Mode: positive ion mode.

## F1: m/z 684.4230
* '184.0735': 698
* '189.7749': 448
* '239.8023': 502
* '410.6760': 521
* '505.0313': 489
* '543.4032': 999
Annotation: Tentative composition C34H64NNaO9P+. This ion alone may not settle the call. Much of the strong signal is not assigned to this ion. Retention time: 4.3 min. CE 30.

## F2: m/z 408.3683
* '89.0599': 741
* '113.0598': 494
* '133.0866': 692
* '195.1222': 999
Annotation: C22H50NO5+; most likely C22H46O5 as [M+NH4]+. No structure assigned. (p = 0.72) The spectrum may be mixed. Retention time: 4.3 min. CE 30.
Candidates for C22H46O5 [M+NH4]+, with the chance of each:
- 2-[2-[2-(2-tetradecoxyethoxy)ethoxy]ethoxy]ethanol, CCCCCCCCCCCCCCOCCOCCOCCOCCO, p=0.29
- 2-[2-(2-methoxy-3-tetradecoxypropoxy)ethoxy]ethanol, CCCCCCCCCCCCCCOCC(COCCOCCO)OC, p=0.03
- 1-[2-[2-(2-hydroxyethoxy)ethoxy]ethoxy]hexadecan-2-ol, CCCCCCCCCCCCCCC(O)COCCOCCOCCO, p=0.03
- not listed, p=0.65
Assigned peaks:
- 113.0598 C6H9O2+
- 195.1222 C8H19O5+

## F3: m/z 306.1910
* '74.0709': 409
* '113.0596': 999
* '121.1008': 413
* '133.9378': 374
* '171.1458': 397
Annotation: Tentative composition C14H28NO6+. A better scan would help confirm this. (p = 0.83). Retention time: 4.3 min. CE 30.
Assigned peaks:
- 113.0596 C6H9O2+
- 121.1008 C9H13+

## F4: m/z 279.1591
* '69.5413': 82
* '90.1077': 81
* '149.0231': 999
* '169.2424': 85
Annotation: Ion formula C16H23O4+; adduct and structure open. Class: Benzene and substituted derivatives. A better scan would help confirm this. (p = 0.98) The spectrum may be mixed. Retention time: 4.3 min. CE 30.
Candidates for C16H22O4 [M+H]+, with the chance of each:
- Dibutyl phthalate, CCCCOC(=O)c1ccccc1C(=O)OCCCC, p=0.23
- Diisobutyl phthalate, CC(C)COC(=O)c1ccccc1C(=O)OCC(C)C, p=0.08
- Octyl hydrogen phthalate, CCCCCCCCOC(=O)c1ccccc1C(=O)O, p=0.07
- 2-(2-methylheptoxycarbonyl)benzoic acid, CCCCCC(C)COC(=O)c1ccccc1C(=O)O, p=0.03
- not listed, p=0.59
Assigned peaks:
- 149.0231 C8H5O3+

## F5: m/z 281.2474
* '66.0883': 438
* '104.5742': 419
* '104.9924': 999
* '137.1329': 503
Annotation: Tentative composition C18H33O2+. A better scan would help confirm this. Much of the strong signal is not assigned to this ion. The spectrum may be mixed. Retention time: 4.3 min. CE 30.

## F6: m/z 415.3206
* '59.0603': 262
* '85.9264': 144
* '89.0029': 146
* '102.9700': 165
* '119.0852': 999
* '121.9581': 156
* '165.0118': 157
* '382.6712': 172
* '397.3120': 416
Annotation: Tentative composition C27H43O3+. A better scan would help confirm this. The spectrum may be mixed. Retention time: 4.3 min. CE 30.

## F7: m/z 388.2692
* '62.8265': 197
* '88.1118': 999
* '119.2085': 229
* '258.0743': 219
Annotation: Tentative composition C20H38NO6+. A better scan would help confirm this. (p = 0.89) The spectrum may be mixed. Retention time: 4.3 min. CE 30.
Assigned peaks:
- 88.1118 C5H14N+

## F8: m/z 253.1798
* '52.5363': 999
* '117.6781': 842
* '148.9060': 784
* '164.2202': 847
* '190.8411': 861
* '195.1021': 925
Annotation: Tentative composition C15H25O3+. Much of the strong signal is not assigned to this ion. The spectrum may be mixed. Retention time: 4.3 min. CE 30.

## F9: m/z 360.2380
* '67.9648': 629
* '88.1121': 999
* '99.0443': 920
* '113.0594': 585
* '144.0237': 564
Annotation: Tentative composition C18H34NO6+. A better scan would help confirm this. (p = 0.90) The spectrum may be mixed. Retention time: 4.3 min. CE 30.
Assigned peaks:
- 88.1121 C5H14N+
- 99.0443 C5H7O2+
- 113.0594 C6H9O2+

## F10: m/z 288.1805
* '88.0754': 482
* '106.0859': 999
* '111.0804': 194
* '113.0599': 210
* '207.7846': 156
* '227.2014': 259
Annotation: Ion formula C14H26NO5+; adduct and structure open. A better scan would help confirm this. (p = 0.96) The spectrum may be mixed. Retention time: 4.3 min. CE 30.
Assigned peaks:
- 88.0754 C4H10NO+
- 106.0859 C4H12NO2+
- 111.0804 C7H11O+
- 113.0599 C6H9O2+

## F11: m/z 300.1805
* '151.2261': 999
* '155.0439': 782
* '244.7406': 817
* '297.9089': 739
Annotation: Tentative composition C15H26NO5+. A better scan would help confirm this. Much of the strong signal is not assigned to this ion. The spectrum may be mixed. Retention time: 4.3 min. CE 30.

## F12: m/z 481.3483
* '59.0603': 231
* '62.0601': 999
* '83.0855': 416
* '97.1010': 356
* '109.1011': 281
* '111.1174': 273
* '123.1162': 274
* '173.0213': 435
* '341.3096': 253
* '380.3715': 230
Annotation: Likely the lipid LPE O-19:1 (C24H50NO6P, [M+H]+). What was isolated is the M+1 isotope of that ion. (p = 0.74). Retention time: 4.3 min. CE 30.

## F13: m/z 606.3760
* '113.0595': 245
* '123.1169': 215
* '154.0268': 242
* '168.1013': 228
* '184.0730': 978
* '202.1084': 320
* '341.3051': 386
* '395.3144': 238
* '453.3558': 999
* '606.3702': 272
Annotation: Tentative composition C30H57NO9P+. This spectrum alone may not be enough to confirm it. (p = 0.82) The spectrum may be mixed. Retention time: 4.3 min. CE 30.
Assigned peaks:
- 113.0595 C6H9O2+
- 123.1169 C9H15+
- 154.0268 C3H9NO4P+
- 168.1013 C9H14NO2+
- 184.0730 C5H15NO4P+
- 341.3051 C21H41O3+
- 395.3144 C24H43O4+
- 453.3558 C27H49O5+
- 606.3702 precursor

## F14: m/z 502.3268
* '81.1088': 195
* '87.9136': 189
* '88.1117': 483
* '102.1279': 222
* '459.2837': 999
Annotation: Tentative composition C24H50NNaO6P+. (p = 0.54) The spectrum may be mixed. Retention time: 4.3 min. CE 30.
Assigned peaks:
- 88.1117 C5H14N+
- 102.1279 C6H16N+
- 459.2837 C22H45NaO6P+

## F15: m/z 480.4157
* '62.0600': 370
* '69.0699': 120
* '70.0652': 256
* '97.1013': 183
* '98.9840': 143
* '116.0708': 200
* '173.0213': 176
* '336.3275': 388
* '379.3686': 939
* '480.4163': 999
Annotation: By mass alone: 116.0708 C5H10NO2+, 97.1013 C7H13+, 70.0652 C4H8N+, 69.0699 C5H9+, 62.0600 C2H8NO+. The spectrum may be mixed. Retention time: 4.3 min. CE 30.

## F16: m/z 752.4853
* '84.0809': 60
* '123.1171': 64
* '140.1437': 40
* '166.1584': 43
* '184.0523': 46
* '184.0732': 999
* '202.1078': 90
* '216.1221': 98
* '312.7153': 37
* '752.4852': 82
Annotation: Tentative composition C41H71NO9P+. This ion alone may not settle the call. (p = 0.54). Retention time: 4.3 min. CE 30.
Assigned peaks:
- 84.0809 C5H10N+
- 123.1171 C9H15+
- 140.1437 C9H18N+
- 166.1584 C11H20N+
- 184.0732 C5H15NO4P+
- 202.1078 C9H16NO4+
- 216.1221 C10H18NO4+
- 752.4852 precursor

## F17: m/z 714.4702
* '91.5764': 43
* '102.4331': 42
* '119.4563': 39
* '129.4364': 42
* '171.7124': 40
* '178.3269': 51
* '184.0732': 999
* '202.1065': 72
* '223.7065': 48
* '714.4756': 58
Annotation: A weak lead: PS O-32:4, C38H68NO9P, [M+H]+. (p = 0.65). Retention time: 4.3 min. CE 30.
Assigned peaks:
- 184.0732 C5H15NO4P+
- 202.1065 C9H16NO4+
- 714.4756 precursor

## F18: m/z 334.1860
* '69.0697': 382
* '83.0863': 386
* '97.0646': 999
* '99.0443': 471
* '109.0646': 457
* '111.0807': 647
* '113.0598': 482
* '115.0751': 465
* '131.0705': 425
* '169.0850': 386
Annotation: C15H28NO7+; most likely C15H24O7 as [M+NH4]+. No structure assigned. (p = 0.75). Retention time: 4.3 min. CE 30.
Assigned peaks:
- 69.0697 C5H9+
- 83.0863 C6H11+
- 97.0646 C6H9O+
- 99.0443 C5H7O2+
- 109.0646 C7H9O+
- 111.0807 C7H11O+
- 113.0598 C6H9O2+
- 115.0751 C6H11O2+
- 131.0705 C6H11O3+
- 169.0850 C9H13O3+

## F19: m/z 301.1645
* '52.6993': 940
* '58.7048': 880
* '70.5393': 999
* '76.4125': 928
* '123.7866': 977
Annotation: Ion formula C15H25O6+; adduct and structure open. This ion alone may not settle the call. Much of the strong signal is not assigned to this ion. Retention time: 4.3 min. CE 30.

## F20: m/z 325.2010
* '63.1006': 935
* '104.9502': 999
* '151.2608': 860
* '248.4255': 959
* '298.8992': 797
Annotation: Tentative composition C18H29O5+. Possibly formed in the source. Much of the strong signal is not assigned to this ion. The spectrum may be mixed. Retention time: 4.3 min. CE 30.

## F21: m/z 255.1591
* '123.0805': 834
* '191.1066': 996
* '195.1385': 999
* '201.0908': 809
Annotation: Tentative composition C14H23O4+. (p = 0.76) The spectrum may be mixed. Retention time: 4.3 min. CE 30.
Candidates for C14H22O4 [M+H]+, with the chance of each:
- C=C(CCC1COC2OCCCC12)C(=O)OCC, p=0.09
- dimethyl (2E,4E)-3,4-dipropylhexa-2,4-dienedioate, CCCC(=CC(=O)OC)C(=CC(=O)OC)CCC, p=0.06
- not listed, p=0.85
Assigned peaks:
- 123.0805 C8H11O+
- 191.1066 C12H15O2+
- 195.1385 C12H19O2+

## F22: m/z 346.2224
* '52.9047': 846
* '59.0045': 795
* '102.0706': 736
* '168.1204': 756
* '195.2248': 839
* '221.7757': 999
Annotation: Ion formula C17H32NO6+; adduct and structure open. A better scan would help confirm this. Much of the strong signal is not assigned to this ion. Retention time: 4.4 min. CE 30.

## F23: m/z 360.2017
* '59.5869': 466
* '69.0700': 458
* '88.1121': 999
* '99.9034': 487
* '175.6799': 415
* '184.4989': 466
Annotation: Tentative composition C17H30NO7+. This ion alone may not settle the call. Much of the strong signal is not assigned to this ion. The spectrum may be mixed. Retention time: 4.3 min. CE 30.

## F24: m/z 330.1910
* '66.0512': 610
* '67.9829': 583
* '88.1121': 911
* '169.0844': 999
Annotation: Tentative composition C16H28NO6+. A better scan would help confirm this. The spectrum may be mixed. Retention time: 4.3 min. CE 30.

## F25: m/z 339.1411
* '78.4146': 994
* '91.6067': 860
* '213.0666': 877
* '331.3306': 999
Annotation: Ion formula C15H24NaO7+; adduct and structure open. This ion alone may not settle the call. Much of the strong signal is not assigned to this ion. The spectrum may be mixed. Retention time: 4.3 min. CE 30.

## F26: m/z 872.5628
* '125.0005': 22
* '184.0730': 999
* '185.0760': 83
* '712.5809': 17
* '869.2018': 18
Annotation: Tentative composition C46H83NO12P+. (p = 0.57). Retention time: 4.3 min. CE 30.
Assigned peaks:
- 184.0730 C5H15NO4P+

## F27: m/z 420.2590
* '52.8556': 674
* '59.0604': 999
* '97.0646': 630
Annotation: Tentative composition C20H38NO8+. A better scan would help confirm this. Much of the strong signal is not assigned to this ion. Retention time: 4.3 min. CE 30.

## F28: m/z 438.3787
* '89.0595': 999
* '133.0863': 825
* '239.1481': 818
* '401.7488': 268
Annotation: Tentative composition C23H52NO6+. Class: Organooxygen compounds. (p = 0.90) The spectrum may be mixed. Retention time: 4.3 min. CE 30.
Assigned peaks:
- 239.1481 C10H23O6+

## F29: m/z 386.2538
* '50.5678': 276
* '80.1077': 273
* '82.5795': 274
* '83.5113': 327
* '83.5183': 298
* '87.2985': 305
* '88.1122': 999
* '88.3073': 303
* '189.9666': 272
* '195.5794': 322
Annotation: Tentative composition C20H36NO6+. A better scan would help confirm this. Much of the strong signal is not assigned to this ion. The spectrum may be mixed. Retention time: 4.3 min. CE 30.

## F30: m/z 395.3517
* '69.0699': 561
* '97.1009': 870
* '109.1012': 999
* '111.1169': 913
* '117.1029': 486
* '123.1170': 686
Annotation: Tentative composition C25H47O3+. (p = 0.69) The spectrum may be mixed. Retention time: 4.3 min. CE 30.
Assigned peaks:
- 69.0699 C5H9+
- 97.1009 C7H13+
- 109.1012 C8H13+
- 111.1169 C8H15+
- 123.1170 C9H15+

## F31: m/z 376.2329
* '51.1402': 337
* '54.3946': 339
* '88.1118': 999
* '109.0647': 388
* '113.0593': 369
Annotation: Tentative composition C18H34NO7+. A better scan would help confirm this. (p = 0.84). Retention time: 4.4 min. CE 30.
Assigned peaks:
- 88.1118 C5H14N+
- 109.0647 C7H9O+
- 113.0593 C6H9O2+

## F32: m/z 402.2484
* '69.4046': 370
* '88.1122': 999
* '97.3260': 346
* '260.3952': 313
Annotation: Tentative composition C20H36NO7+. A better scan would help confirm this. Much of the strong signal is not assigned to this ion. The spectrum may be mixed. Retention time: 4.3 min. CE 30.

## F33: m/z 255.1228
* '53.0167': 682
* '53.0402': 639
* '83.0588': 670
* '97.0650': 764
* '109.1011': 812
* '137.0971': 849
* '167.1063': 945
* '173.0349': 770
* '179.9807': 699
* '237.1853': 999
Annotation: Tentative composition C13H19O5+. This ion alone may not settle the call. Much of the strong signal is not assigned to this ion. The spectrum may be mixed. Retention time: 4.3 min. CE 30.

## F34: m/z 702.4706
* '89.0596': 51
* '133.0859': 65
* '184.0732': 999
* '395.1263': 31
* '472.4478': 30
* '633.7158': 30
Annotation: Tentative composition C37H69NO9P+. Retention time: 4.3 min. CE 30.
Assigned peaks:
- 184.0732 C5H15NO4P+

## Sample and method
Sample origin: Caenorhabditis elegans
Acquired on: Thermo Orbitrap ID-X Tribrid
This injection: genotype: wild type; time: day 1 adult; material: whole worms (day 1 adults); method: positive mode lipidomics, C18; medium: NGM plates with OP50, 51 mM NaCl; chromatography: Reversed phase; Thermo Accucore Vanquish C18+ UHPLC (100 x 2.1mm, 1.5um)
Title: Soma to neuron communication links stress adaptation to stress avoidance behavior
